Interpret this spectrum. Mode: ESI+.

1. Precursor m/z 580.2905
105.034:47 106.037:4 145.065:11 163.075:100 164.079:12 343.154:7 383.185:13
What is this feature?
Tentative formulas, best first: C33H42NO8+ 0.81. The first would be C33H41NO8 as [M+H]+. If C33H42NO8+: main product ions: 383.185 C23H27O5+, 343.154 C20H23O5+, 163.075 C10H11O2+, 145.065 C10H9O+, 105.034 C7H5O+. Eluted at 6.6 min.

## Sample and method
Source: Homo sapiens
Instrument: Q Exactive
Study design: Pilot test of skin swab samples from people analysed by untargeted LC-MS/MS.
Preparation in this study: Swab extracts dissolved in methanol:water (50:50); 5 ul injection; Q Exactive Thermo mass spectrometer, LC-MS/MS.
This injection: material: skin swab; method: Q Exactive, LC-MS/MS; extract: methanol:water (50:50)
Dataset: CMI Loreal pilot swab samples test
MassIVE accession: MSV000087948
